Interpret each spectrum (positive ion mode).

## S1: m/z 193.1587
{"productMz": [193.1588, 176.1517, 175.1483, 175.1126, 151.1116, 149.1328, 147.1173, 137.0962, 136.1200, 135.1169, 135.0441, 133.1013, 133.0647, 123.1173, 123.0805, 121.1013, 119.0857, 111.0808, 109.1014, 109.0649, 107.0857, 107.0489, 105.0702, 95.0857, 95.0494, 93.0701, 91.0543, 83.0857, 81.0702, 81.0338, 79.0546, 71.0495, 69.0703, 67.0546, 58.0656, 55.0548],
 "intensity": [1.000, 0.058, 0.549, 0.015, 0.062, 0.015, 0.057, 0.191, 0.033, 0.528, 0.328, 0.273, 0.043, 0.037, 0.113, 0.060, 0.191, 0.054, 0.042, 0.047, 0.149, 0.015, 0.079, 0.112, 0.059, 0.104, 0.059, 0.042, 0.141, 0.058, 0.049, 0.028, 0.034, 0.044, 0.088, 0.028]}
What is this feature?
Ion C13H21O+, likely [M+H]+ of C13H20O; structure open. Estimated probability 0.79. tR 5.2 min.
Peak assignments: 193.1588: C13H21O+ precursor; 175.1483: C13H19+ (H2O lost); 151.1116: C10H15O+ (C3H6 lost); 147.1173: C11H15+ (C2H6O lost); 137.0962: C9H13O+ (C4H8 lost); 135.1169: C10H15+ (C3H6O lost); 133.1013: C10H13+ (C3H8O lost); 123.1173: C9H15+ (C4H6O lost); 123.0805: C8H11O+ (C5H10 lost); 121.1013: C9H13+ (C4H8O lost); 119.0857: C9H11+ (C4H10O lost); 111.0808: C7H11O+ (C6H10 lost); 109.1014: C8H13+ (C5H8O lost); 109.0649: C7H9O+ (C6H12 lost); 107.0857: C8H11+ (C5H10O lost); 105.0702: C8H9+ (C5H12O lost); 95.0857: C7H11+ (C6H10O lost); 95.0494: C6H7O+ (C7H14 lost); 93.0701: C7H9+; 91.0543: C7H7+; 83.0857: C6H11+; 81.0702: C6H9+; 81.0338: C5H5O+; 79.0546: C6H7+; 71.0495: C4H7O+; 69.0703: C5H9+; 67.0546: C5H7+; 55.0548: C4H7+

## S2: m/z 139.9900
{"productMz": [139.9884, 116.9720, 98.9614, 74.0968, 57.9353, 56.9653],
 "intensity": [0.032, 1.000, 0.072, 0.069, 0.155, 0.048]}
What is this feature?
Likely inorganic or metal-containing ion. Estimated probability 0.80. tR 5.2 min.

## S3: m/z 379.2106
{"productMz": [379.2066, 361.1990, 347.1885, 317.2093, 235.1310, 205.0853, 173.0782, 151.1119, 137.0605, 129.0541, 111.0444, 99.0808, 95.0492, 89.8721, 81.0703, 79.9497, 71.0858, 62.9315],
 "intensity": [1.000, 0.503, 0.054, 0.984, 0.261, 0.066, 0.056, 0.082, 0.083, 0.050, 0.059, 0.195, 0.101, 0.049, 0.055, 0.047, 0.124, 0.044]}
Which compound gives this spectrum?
Formula candidates: C19H32NaO6+ (score 0.09, explains 77%). Precursor loses H2O to 361.1990. Small ions: 151.1119 C10H15O+, 137.0605 C8H9O2+, 111.0444 C6H7O2+, 99.0808 C6H11O+, 95.0492 C6H7O+, 81.0703 C6H9+, 71.0858 C5H11+. tR 5.3 min.

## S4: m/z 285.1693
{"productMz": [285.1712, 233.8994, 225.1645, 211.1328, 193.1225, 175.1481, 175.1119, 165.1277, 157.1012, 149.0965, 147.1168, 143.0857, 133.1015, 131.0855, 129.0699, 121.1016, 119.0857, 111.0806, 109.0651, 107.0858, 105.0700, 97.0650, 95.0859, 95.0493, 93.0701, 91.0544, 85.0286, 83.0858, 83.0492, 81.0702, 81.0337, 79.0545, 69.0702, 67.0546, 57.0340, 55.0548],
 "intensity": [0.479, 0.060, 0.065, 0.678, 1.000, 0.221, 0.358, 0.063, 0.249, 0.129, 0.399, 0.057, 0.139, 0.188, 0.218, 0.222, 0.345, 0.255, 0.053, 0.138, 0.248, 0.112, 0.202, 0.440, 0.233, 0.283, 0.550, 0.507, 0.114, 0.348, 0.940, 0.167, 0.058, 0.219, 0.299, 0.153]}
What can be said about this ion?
Ion C15H25O5+, likely [M+H]+ of C15H24O5; structure open. Class: Fatty Acyls. Estimated probability 0.73. tR 5.3 min.
Peak assignments: 285.1712: C15H25O5+ precursor; 211.1328: C12H19O3+ (C3H6O2 lost); 193.1225: C12H17O2+ (C3H8O3 lost); 175.1481: C13H19+; 175.1119: C12H15O+; 165.1277: C11H17O+; 157.1012: C12H13+; 149.0965: C10H13O+; 147.1168: C11H15+; 143.0857: C11H11+; 133.1015: C10H13+; 131.0855: C10H11+; 129.0699: C10H9+; 121.1016: C9H13+; 119.0857: C9H11+; 111.0806: C7H11O+; 109.0651: C7H9O+; 107.0858: C8H11+; 105.0700: C8H9+; 97.0650: C6H9O+; 95.0859: C7H11+; 95.0493: C6H7O+; 93.0701: C7H9+; 91.0544: C7H7+; 85.0286: C4H5O2+; 83.0858: C6H11+; 83.0492: C5H7O+; 81.0702: C6H9+; 81.0337: C5H5O+; 79.0545: C6H7+; 69.0702: C5H9+; 67.0546: C5H7+; 57.0340: C3H5O+; 55.0548: C4H7+
Chance of each structure for C15H24O5 [M+H]+: O=C(CCCCCCCc1ccco1)OCC(O)CO (in silico), p=11%; CCC=CCC1C(=O)CCC1CC(=O)OCC(O)CO, p=10%; other, p=79%

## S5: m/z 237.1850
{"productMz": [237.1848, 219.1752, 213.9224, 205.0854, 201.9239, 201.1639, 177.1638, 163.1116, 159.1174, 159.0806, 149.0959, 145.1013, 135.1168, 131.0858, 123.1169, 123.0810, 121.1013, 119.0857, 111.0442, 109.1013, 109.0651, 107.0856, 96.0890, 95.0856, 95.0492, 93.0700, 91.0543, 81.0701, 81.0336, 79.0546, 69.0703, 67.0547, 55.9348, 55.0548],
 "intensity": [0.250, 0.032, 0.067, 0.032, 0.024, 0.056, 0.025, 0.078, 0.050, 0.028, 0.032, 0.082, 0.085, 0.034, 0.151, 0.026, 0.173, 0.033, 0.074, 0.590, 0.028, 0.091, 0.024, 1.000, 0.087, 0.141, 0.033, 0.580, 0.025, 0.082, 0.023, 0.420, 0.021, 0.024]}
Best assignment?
Tentatively the lipid FA 15:3 (C15H24O2, [M+H]+). Estimated probability 0.53. tR 5.3 min.
Peak assignments: 237.1848: C15H25O2+ precursor; 201.1639: C15H21+ (2 H2O lost); 163.1116: C11H15O+ (C4H10O lost); 159.1174: C12H15+ (C3H10O2 lost); 135.1168: C10H15+; 123.1169: C9H15+; 121.1013: C9H13+; 111.0442: C6H7O2+; 109.1013: C8H13+; 107.0856: C8H11+; 95.0856: C7H11+; 95.0492: C6H7O+; 93.0700: C7H9+; 81.0701: C6H9+; 79.0546: C6H7+; 67.0547: C5H7+

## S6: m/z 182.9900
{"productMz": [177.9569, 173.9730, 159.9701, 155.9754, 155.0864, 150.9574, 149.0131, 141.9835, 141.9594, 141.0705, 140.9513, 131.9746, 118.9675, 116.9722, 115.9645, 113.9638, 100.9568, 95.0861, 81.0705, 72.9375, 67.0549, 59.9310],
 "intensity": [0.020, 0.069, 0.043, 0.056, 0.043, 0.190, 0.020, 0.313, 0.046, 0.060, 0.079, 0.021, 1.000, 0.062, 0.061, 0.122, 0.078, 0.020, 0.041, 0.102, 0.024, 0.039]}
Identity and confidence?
Likely inorganic or metal-containing ion. Estimated probability 0.80. tR 5.3 min.

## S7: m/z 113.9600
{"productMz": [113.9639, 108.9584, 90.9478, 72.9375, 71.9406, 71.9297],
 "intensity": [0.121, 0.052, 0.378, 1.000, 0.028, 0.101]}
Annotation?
Likely inorganic or metal-containing ion. Estimated probability 0.80. tR 5.3 min.

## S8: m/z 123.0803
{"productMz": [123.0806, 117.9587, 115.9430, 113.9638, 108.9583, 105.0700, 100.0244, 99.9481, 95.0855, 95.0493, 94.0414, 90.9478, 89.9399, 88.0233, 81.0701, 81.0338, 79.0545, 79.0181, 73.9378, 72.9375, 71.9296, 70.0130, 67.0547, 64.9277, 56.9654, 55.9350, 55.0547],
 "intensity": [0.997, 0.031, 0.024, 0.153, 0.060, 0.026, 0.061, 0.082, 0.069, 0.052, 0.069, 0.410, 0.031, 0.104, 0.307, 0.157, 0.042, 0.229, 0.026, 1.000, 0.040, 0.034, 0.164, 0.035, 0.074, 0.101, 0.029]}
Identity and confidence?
Ion C8H11O+, likely [M+H]+ of C8H10O; structure open. tR 5.3 min.

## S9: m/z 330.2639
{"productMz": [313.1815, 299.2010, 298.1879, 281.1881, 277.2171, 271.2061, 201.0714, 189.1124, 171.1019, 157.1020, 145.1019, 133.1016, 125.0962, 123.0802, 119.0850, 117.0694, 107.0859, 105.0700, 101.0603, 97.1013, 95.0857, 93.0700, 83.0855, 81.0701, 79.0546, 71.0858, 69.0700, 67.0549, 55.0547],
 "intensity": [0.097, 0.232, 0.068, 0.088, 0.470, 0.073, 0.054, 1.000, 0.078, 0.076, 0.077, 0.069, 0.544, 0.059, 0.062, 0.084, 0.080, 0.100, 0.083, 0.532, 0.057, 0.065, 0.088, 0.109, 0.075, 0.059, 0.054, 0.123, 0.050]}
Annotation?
Ion C18H36NO4+, likely [M+NH4]+ of C18H32O4; structure open. Class: Fatty Acyls. Estimated probability 0.70. tR 5.4 min.
Peak assignments: 277.2171: C18H29O2+ (2 H2O + NH3 lost); 189.1124: C9H17O4+; 171.1019: C9H15O3+; 157.1020: C12H13+; 145.1019: C11H13+; 133.1016: C10H13+; 125.0962: C8H13O+; 123.0802: C8H11O+; 119.0850: C9H11+; 117.0694: C9H9+; 107.0859: C8H11+; 105.0700: C8H9+; 101.0603: C5H9O2+; 97.1013: C7H13+; 95.0857: C7H11+; 93.0700: C7H9+; 83.0855: C6H11+; 81.0701: C6H9+; 79.0546: C6H7+; 71.0858: C5H11+; 69.0700: C5H9+; 67.0549: C5H7+; 55.0547: C4H7+
Chance of each structure for C18H32O4 [M+NH4]+: 9-[(Z)-non-2-enoxy]-9-oxononanoic acid, CCCCCCC=CCOC(=O)CCCCCCCC(=O)O, p=49%; other, p=51%

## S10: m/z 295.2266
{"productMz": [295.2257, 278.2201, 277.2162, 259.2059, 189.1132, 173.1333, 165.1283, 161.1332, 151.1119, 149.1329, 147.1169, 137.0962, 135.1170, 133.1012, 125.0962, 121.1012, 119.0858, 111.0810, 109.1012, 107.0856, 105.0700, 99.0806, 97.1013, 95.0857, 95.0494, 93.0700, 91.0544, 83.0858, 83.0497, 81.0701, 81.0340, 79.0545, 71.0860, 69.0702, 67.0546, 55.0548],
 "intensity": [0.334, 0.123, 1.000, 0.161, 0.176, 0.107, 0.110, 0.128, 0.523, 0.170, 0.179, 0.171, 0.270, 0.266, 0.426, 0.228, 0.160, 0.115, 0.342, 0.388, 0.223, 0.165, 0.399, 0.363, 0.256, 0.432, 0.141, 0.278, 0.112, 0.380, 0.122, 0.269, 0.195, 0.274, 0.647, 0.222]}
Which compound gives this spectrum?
Ion C18H31O3+, likely [M+H]+ of C18H30O3; structure open. Class: Fatty Acyls. Estimated probability 0.98. tR 5.4 min.
Peak assignments: 295.2257: C18H31O3+ precursor; 277.2162: C18H29O2+ (H2O lost); 259.2059: C18H27O+ (2 H2O lost); 165.1283: C11H17O+; 161.1332: C12H17+; 151.1119: C10H15O+; 149.1329: C11H17+; 147.1169: C11H15+; 137.0962: C9H13O+; 135.1170: C10H15+; 133.1012: C10H13+; 125.0962: C8H13O+; 121.1012: C9H13+; 119.0858: C9H11+; 111.0810: C7H11O+; 109.1012: C8H13+; 107.0856: C8H11+; 105.0700: C8H9+; 99.0806: C6H11O+; 97.1013: C7H13+; 95.0857: C7H11+; 95.0494: C6H7O+; 93.0700: C7H9+; 91.0544: C7H7+; 83.0858: C6H11+; 83.0497: C5H7O+; 81.0701: C6H9+; 81.0340: C5H5O+; 79.0545: C6H7+; 71.0860: C5H11+; 69.0702: C5H9+; 67.0546: C5H7+; 55.0548: C4H7+

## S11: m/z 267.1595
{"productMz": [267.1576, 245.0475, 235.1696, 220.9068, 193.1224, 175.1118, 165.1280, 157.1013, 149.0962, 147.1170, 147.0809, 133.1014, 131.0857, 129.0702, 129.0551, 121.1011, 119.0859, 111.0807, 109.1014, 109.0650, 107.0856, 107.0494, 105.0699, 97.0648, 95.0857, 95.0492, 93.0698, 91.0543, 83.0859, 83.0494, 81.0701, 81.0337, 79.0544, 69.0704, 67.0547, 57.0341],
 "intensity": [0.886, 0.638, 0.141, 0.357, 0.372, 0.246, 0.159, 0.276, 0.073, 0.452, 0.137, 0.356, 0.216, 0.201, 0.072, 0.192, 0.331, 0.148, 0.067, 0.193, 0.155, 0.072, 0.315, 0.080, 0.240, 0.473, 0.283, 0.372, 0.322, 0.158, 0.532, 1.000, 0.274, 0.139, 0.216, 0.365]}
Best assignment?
Precursor loses C6H10O4 to 121.1011. Small ions: 165.1280 C11H17O+, 149.0962 C10H13O+, 147.1170 C11H15+, 133.1014 C10H13+, 131.0857 C10H11+, 129.0551 C6H9O3+, 121.1011 C9H13+, 119.0859 C9H11+, 111.0807 C7H11O+, 109.1014 C8H13+, 109.0650 C7H9O+, 107.0856 C8H11+, 107.0494 C7H7O+, 105.0699 C8H9+, 97.0648 C6H9O+, 95.0857 C7H11+, 95.0492 C6H7O+, 93.0698 C7H9+, 91.0543 C7H7+, 83.0859 C6H11+, 83.0494 C5H7O+, 81.0701 C6H9+, 81.0337 C5H5O+, 79.0544 C6H7+, 69.0704 C5H9+, 67.0547 C5H7+, 57.0341 C3H5O+. tR 5.4 min.

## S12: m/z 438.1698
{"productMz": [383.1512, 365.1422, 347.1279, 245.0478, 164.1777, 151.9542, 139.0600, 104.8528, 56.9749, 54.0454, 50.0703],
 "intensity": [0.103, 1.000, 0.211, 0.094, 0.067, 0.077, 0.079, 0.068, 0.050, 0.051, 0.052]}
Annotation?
Formula candidates: C20H28N3O6S+ (score 0.21, explains 62%). tR 5.4 min.

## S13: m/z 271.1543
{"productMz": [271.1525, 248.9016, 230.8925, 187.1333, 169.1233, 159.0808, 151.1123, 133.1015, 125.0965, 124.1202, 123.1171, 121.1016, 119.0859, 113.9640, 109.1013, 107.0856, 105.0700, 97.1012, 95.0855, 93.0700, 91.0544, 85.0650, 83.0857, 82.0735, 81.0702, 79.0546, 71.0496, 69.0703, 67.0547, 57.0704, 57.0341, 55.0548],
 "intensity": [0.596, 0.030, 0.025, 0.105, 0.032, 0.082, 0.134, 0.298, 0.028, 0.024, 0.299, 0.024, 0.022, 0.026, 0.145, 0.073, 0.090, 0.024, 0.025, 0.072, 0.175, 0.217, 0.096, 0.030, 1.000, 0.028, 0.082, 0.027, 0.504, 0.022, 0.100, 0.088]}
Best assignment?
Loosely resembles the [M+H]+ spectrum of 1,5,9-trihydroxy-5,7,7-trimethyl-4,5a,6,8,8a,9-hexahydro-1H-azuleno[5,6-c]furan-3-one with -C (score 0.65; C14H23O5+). Formula candidates: C14H23O5+ (score 0.88, explains 93%). Under C14H23O5+: main product ions: 187.1333 C10H19O3+, 159.0808 C11H11O+, 151.1123 C10H15O+, 133.1015 C10H13+, 123.1171 C9H15+, 109.1013 C8H13+, 107.0856 C8H11+, 105.0700 C8H9+, 93.0700 C7H9+, 91.0544 C7H7+, 85.0650 C5H9O+, 83.0857 C6H11+, 81.0702 C6H9+, 71.0496 C4H7O+, 67.0547 C5H7+, 57.0341 C3H5O+, 55.0548 C4H7+. Precursor loses C6H10O5 to 109.1013. tR 5.4 min.

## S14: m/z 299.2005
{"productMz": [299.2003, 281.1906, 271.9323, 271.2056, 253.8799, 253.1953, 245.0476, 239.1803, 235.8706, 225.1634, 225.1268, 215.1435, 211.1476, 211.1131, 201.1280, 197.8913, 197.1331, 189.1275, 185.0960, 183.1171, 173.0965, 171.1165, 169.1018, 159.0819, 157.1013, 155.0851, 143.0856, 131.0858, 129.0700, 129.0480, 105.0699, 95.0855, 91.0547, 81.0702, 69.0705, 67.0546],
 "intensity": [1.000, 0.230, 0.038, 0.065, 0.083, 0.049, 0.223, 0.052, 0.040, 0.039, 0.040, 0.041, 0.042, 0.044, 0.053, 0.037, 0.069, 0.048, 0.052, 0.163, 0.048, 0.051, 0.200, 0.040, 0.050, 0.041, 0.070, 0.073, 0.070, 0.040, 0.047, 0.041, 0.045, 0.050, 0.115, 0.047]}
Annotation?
[M+H-H2O]+ of C20H28O3; best candidate, uncertain: 15-deoxy-PGJ2, CCCCCC=CC=C1C(=O)C=CC1CC=CCCCC(=O)O. Estimated probability 0.63. tR 5.4 min.
Peak assignments: 299.2003: C20H27O2+ precursor; 281.1906: C20H25O+ (H2O lost); 271.2056: C19H27O+ (CO lost); 253.1953: C19H25+ (CH2O2 lost); 239.1803: C18H23+ (C2H4O2 lost); 225.1634: C17H21+ (C3H6O2 lost); 225.1268: C16H17O+ (C4H10O lost); 215.1435: C15H19O+ (C5H8O lost); 211.1476: C16H19+ (C4H8O2 lost); 201.1280: C14H17O+ (C6H10O lost); 197.1331: C15H17+; 189.1275: C13H17O+; 185.0960: C13H13O+; 183.1171: C14H15+; 173.0965: C12H13O+; 171.1165: C13H15+; 169.1018: C13H13+; 157.1013: C12H13+; 155.0851: C12H11+; 143.0856: C11H11+; 131.0858: C10H11+; 129.0700: C10H9+; 105.0699: C8H9+; 95.0855: C7H11+; 91.0547: C7H7+; 81.0702: C6H9+; 69.0705: C5H9+; 67.0546: C5H7+
Chance of each structure for C20H28O3 [M+H-H2O]+: 15-deoxy-PGJ2, CCCCCC=CC=C1C(=O)C=CC1CC=CCCCC(=O)O, p=63%; 8-deoxy-J2-IsoP, CCCCCC1C(=O)C=CC1=CC=CCC=CCCCC(=O)O, p=3%; CCC=CCC1CC=C2C(=O)CCC2CC=CCCCC(=O)O1, p=3%; other, p=31%

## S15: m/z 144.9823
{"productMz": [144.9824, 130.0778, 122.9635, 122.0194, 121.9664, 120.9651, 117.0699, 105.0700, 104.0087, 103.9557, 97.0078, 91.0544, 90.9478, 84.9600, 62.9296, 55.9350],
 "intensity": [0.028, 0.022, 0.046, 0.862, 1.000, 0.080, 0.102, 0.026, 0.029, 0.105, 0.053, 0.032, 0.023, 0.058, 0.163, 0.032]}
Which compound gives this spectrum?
Likely inorganic or metal-containing ion. Estimated probability 0.80. tR 5.4 min.

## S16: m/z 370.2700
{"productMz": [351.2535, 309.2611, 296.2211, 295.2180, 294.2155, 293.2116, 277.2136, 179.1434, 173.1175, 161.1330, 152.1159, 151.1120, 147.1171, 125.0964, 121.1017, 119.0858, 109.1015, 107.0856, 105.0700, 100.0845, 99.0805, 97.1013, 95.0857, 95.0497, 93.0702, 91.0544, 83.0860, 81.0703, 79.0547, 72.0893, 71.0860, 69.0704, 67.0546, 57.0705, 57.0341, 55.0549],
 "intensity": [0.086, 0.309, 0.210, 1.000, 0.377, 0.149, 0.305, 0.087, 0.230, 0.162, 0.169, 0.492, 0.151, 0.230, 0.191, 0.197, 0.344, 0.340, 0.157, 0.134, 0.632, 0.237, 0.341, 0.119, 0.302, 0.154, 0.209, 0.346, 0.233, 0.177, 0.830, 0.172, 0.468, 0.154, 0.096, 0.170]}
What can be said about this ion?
Small ions: 173.1175 C9H17O3+, 161.1330 C12H17+, 151.1120 C10H15O+, 147.1171 C11H15+, 125.0964 C8H13O+, 121.1017 C9H13+, 119.0858 C9H11+, 109.1015 C8H13+, 107.0856 C8H11+, 105.0700 C8H9+, 99.0805 C6H11O+, 97.1013 C7H13+, 95.0857 C7H11+, 95.0497 C6H7O+, 93.0702 C7H9+, 91.0544 C7H7+, 83.0860 C6H11+, 81.0703 C6H9+, 79.0547 C6H7+, 71.0860 C5H11+, 69.0704 C5H9+, 67.0546 C5H7+, 57.0705 C4H9+, 57.0341 C3H5O+, 55.0549 C4H7+. tR 5.5 min.

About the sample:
Source: Mus musculus
Mass spectrometer: Q Exactive
Material: kidney
Method: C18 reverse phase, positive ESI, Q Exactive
Sex: female
Extract: methanol-water (1:1)
Title: ABX 3D Mouse Plates 17-21
